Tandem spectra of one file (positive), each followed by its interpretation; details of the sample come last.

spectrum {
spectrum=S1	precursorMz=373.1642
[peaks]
* 105.0693	12 C8H9+
* 107.0496	10 C7H7O+
* 123.0431	11 C7H7O2+
* 125.0593	7 C7H9O2+
* 133.0641	19 C9H9O+
* 135.0794	12 C9H11O+
* 137.0585	67 C8H9O2+
* 143.0876	8
* 145.0650	6 C10H9O+
* 151.0375	24 C8H7O3+
* 151.0745	21 C9H11O2+
* 152.0472	6
* 153.0532	26 C8H9O3+
* 161.0936	6
* 163.0748	13 C10H11O2+
* 165.0539	100 C9H9O3+
* 165.0906	20 C10H13O2+
* 166.0578	7
* 171.0790	13 C12H11O+
* 173.0949	5 C12H13O+
* 175.0703	5
* 177.0548	5 C10H9O3+
* 179.0332	27 C9H7O4+
* 179.0685	25 C10H11O3+
* 181.0509	18
* 183.0658	7
* 188.0820	18 C12H12O2+•
* 189.0877	5
* 193.0855	35 C11H13O3+
* 194.0569	8
* 201.0907	6 C13H13O2+
* 203.1061	31 C13H15O2+
* 204.1080	7
* 221.1148	13 C13H17O3+
* 231.0985	5
* 249.1090	11 C14H17O4+
}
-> C21H25O6+; most likely C21H24O6 as [M+H]+. No structure assigned. Confidence 0.90. Eluted at 392 s.
Possible structures for C21H24O6 [M+H]+ (probability): COc1cc(C2OC(c3cc(OC)c4c(c3)OCO4)C(C)C2C)ccc1O (in silico) 14% | C=CCC12CC(OC)C(=O)C=C1OC(c1cc(OC)c3c(c1)OCO3)C2C 6% | other 80%

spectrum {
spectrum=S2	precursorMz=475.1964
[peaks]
* 93.0701	2
* 121.0647	8 C8H9O+
* 131.0472	3
* 134.0335	1
* 145.0279	2
* 147.0427	5 C9H7O2+
* 149.0587	39 C9H9O2+
* 150.0616	2
* 163.0773	4
* 164.0803	3
* 167.0702	3
* 177.0540	22 C10H9O3+
* 178.0570	1
* 181.0852	46 C10H13O3+
* 182.0892	4
* 191.0691	20 C11H11O3+
* 192.0750	3
* 209.0800	100 C11H13O4+
* 210.0845	17
* 211.0835	2
* 251.0895	18 C13H15O5+
* 252.0988	3
}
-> Best ion formula, uncertain: C25H31O9+. Confidence 0.74. Eluted at 339 s.

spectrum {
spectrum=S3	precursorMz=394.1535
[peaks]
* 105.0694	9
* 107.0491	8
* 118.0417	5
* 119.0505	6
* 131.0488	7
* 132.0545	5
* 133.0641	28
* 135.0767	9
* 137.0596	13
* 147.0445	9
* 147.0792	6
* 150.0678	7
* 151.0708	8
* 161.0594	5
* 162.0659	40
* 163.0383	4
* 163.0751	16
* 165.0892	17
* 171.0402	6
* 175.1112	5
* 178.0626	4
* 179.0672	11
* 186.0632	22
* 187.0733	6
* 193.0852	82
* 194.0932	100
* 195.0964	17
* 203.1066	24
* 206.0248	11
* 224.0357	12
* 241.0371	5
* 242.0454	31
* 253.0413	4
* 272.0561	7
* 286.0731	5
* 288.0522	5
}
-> Fragments with one fitting formula: 107.0491 C7H7O+, 105.0694 C8H9+. Eluted at 354 s.

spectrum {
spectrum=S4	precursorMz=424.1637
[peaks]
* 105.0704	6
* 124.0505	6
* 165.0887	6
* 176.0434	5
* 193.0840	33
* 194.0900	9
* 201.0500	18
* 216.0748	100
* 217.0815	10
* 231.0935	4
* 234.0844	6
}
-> Fragments with one fitting formula: 105.0704 C8H9+. Eluted at 368 s.

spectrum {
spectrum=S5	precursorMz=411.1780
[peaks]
* 147.0429	2
* 163.0733	2
* 179.0685	2
* 180.0762	5
* 194.0598	1
* 194.0928	3
* 195.0995	2
* 201.0471	2
* 203.0637	3
* 204.0543	2
* 208.0572	5
* 210.0504	2
* 216.0718	3
* 217.0822	100 C11H14NaO3+
* 218.0860	11
* 223.0798	4
* 225.0752	13 C11H13O5+
* 232.0845	28 C15H13NaO+•
* 233.0876	3
* 234.0822	1
* 235.0929	5 C11H16NaO4+
* 240.0297	2
* 254.0464	3
* 255.0515	1
* 258.0399	2
* 272.0563	5
* 273.0590	2
* 283.0481	2
* 311.1217	6 C17H20NaO4+
* 312.1255	1
}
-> Tentatively Methoxyeugenol, C=CCc1cc(OC)c(O)c(OC)c1 or a related isomer (C11H14O3, [2M+Na]+). Another ion of the same compound would help confirm this. Confidence 0.65. Eluted at 306 s.

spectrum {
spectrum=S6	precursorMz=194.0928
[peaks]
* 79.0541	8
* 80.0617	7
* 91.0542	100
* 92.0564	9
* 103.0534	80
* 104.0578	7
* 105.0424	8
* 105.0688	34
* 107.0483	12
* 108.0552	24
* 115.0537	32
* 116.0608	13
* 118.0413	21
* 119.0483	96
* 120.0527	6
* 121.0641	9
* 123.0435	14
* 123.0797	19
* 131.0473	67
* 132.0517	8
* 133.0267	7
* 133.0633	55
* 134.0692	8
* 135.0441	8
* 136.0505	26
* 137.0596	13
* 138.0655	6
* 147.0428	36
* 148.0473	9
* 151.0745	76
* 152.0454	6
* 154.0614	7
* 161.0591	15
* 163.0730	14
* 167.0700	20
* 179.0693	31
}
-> Fragments with one fitting formula: 115.0537 C9H7+, 103.0534 C8H7+, 91.0542 C7H7+, 79.0541 C6H7+. Often a marker: 91.0542 (benzyl or tropylium); isomers are possible. Ranked ion formulas (unconfirmed): C9H12N3O2+ (93% of fragment height). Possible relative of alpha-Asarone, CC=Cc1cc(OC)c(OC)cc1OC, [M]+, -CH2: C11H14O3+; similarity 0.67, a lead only. Eluted at 349 s.

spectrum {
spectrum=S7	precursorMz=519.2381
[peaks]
* 105.0686	3
* 124.0507	2
* 133.0641	6 C9H9O+
* 135.0795	3
* 137.0587	28 C8H9O2+
* 150.0663	3
* 151.0740	4 C9H11O2+
* 152.0468	3
* 161.0588	7 C10H9O2+
* 163.0755	4 C10H11O2+
* 165.0898	8 C10H13O2+
* 173.0949	3
* 192.0766	6
* 193.0846	33 C11H13O3+
* 194.0888	5
* 201.0903	6 C13H13O2+
* 202.0965	4
* 221.1169	13 C13H17O3+
* 233.0980	3
* 261.0897	5 C18H13O2+
* 265.1216	4
* 267.1001	5 C17H15O3+
* 275.1052	3
* 278.0922	3
* 293.1166	13 C19H17O3+
* 294.1204	4
* 295.1315	2
* 297.1109	4
* 299.1269	100 C18H19O4+
* 300.1306	22
* 301.1342	2
* 310.1195	16 C19H18O4+•
* 311.1252	7
* 325.1428	32 C20H21O4+
* 326.1489	19 C20H22O4+•
* 327.1549	4
}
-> Best ion formula, uncertain: C31H35O7+. Confidence 0.69. Eluted at 390 s.

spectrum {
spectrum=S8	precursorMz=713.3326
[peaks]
* 105.0689	1
* 124.0495	1
* 133.0649	3
* 137.0578	2
* 150.0671	2
* 151.0753	3
* 161.0596	4
* 163.0741	3
* 165.0898	5 C10H13O2+
* 193.0848	100 C11H13O3+
* 194.0885	12
* 203.1066	2
* 221.1170	1
* 261.0902	2
* 293.1159	4
* 294.1197	1
* 299.1270	9 C18H19O4+
* 300.1268	1
* 310.1174	2
* 311.1268	2
* 325.1428	17 C20H21O4+
* 326.1503	16 C20H22O4+•
* 327.1567	7 C20H23O4+
* 328.1602	1
* 355.1535	2
* 357.1666	1
}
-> Best ion formula, uncertain: C42H49O10+. Confidence 0.76. Eluted at 391 s.

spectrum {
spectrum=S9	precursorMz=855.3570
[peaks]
* 163.0742	1
* 186.0642	38 C10H11NaO2+•
* 187.0677	4
* 193.0850	55 C11H13O3+
* 194.0887	8
* 215.0671	1
* 216.0748	100 C11H13NaO3+•
* 217.0782	12
* 218.0805	1
* 234.0851	3
* 357.1689	2
* 379.1511	58
* 380.1548	15
* 381.1566	2
* 397.1620	1
* 439.1725	67
* 440.1758	18
* 441.1785	3
* 455.1372	1
}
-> Tentatively C=CCc1cc(OC)c(OC(C)C(OC(C)=O)c2ccc(O)c(OC)c2)c(OC)c1 or a related isomer (C23H28O7, [2M+Na]+). Another ion of the same compound would help confirm this. Confidence 0.51. Eluted at 389 s.

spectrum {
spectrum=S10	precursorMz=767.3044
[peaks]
* 201.0510	1
* 216.0748	71 C11H13NaO3+•
* 217.0804	13
* 218.0834	1
* 234.0843	2
* 395.1464	100
* 396.1500	24
* 397.1584	10
}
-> C42H48NaO12+; most likely C21H24O6 as [2M+Na]+. No structure assigned. Another ion of the same compound would help confirm this. Confidence 0.88. Eluted at 376 s.

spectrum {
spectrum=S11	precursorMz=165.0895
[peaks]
* 79.0554	4
* 81.0331	18 C5H5O+ loss of C5H8O
* 82.0394	2
* 94.0405	4
* 95.0484	2
* 103.0541	12 C8H7+ loss of C2H6O2
* 105.0697	9 C8H9+ loss of C2H4O2
* 109.0273	100 C6H5O2+ loss of C4H8
* 110.0310	10
* 111.0332	2
* 122.0348	7
* 124.0508	37 C7H8O2+•
* 125.0571	3
* 130.0320	3
* 131.0486	4 C9H7O+ loss of CH6O
* 133.0582	4
* 137.0584	11 C8H9O2+ loss of C2H4
}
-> Composition C10H13O2+; not identified further. Confidence 1.00. Eluted at 312 s.

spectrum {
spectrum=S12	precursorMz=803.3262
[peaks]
* 216.0743	11 C11H13NaO3+•
* 217.0818	1
* 413.1567	100
* 414.1592	25
* 415.1614	4
* 457.1819	7
* 458.1895	1
}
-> C42H52NaO14+; most likely C21H26O7 as [2M+Na]+. No structure assigned. Another ion of the same compound would help confirm this. Confidence 0.82. Eluted at 323 s.

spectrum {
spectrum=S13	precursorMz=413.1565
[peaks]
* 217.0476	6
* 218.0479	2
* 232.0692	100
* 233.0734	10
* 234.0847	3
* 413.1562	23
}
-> Unassigned. Eluted at 291 s.

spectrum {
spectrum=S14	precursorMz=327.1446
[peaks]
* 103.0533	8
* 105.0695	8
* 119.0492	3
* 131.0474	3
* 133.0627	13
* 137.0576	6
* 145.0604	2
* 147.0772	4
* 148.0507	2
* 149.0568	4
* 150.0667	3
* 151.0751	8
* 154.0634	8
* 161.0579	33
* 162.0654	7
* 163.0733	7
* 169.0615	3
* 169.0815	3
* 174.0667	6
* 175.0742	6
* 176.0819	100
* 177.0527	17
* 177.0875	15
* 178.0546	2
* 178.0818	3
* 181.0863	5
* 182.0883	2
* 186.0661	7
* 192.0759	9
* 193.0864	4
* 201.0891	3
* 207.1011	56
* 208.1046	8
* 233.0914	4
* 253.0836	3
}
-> Reads as calcium adduct ion (CaC13H28O5Na+). Confidence 0.51. Eluted at 315 s.

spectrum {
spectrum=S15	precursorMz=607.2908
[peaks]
* 105.0698	6 C8H9+
* 124.0497	6
* 133.0642	13 C9H9O+
* 135.0764	4
* 137.0576	5
* 150.0683	4
* 163.0756	10 C10H11O2+
* 165.0892	11 C10H13O2+
* 181.0864	20
* 192.0788	11
* 193.0856	100 C11H13O3+
* 194.0897	12
* 195.1005	8 C11H15O3+
* 221.1156	35 C13H17O3+
* 222.1189	5
* 230.0907	9
* 245.1162	8 C15H17O3+
* 246.1235	14 C15H18O3+•
* 335.1270	8 C21H19O4+
* 336.1324	6
* 350.1513	32 C22H22O4+•
* 351.1530	11
* 352.1602	7
* 367.1551	39
* 368.1582	13
* 381.1674	5 C23H25O5+
* 382.1767	89 C23H26O5+•
* 383.1773	26
* 384.1576	4
* 385.1630	18 C22H25O6+
* 386.1688	4
* 398.1741	14
* 399.1776	18 C23H27O6+
* 413.1956	75 C24H29O6+
* 414.2016	50 C24H30O6+•
* 415.2036	13
}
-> Best ion formula, uncertain: C35H43O9+. Confidence 0.69. Eluted at 401 s.

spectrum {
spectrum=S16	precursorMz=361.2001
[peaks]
* 107.0483	100 C7H7O+
* 108.0527	9
* 111.0425	23 C6H7O2+
* 121.0637	15 C8H9O+
* 123.0426	32 C7H7O2+
* 129.0549	34 C6H9O3+
* 133.0632	38 C9H9O+
* 137.0225	12 C7H5O3+
* 137.0604	6
* 139.0379	14 C7H7O3+
* 141.0530	5 C7H9O3+
* 145.0665	6
* 147.0445	10
* 147.0807	44 C10H11O+
* 149.0609	15
* 167.0707	11 C9H11O3+
* 215.1442	7
* 233.1505	10
* 234.1538	7
* 325.1749	6
* 343.1891	23 C21H27O4+ loss of H2O
}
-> [M+H]+ of C21H28O5; best candidate, uncertain: O=C(CCCCCCCCc1ccc(O)cc1)C1=C(O)CC(O)CC1=O. Confidence 0.63. Eluted at 383 s.
Possible structures for C21H28O5 [M+H]+ (probability): O=C(CCCCCCCCc1ccc(O)cc1)C1=C(O)CC(O)CC1=O 63% | O=C(CCCCCCCCc1ccc(O)cc1)C1=C(O)C(O)CCC1=O (in silico) 3% | other 34%

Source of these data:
Source given for the study: food metagenome
MS platform: maXis
Study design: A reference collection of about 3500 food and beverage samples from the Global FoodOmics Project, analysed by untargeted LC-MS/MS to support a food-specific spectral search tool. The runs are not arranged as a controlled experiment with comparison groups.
Material: food and beverage
Method: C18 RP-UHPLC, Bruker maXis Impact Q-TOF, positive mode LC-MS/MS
Extract: ethanol
Dataset: Global Foodomics dataset 3500
Keywords: food
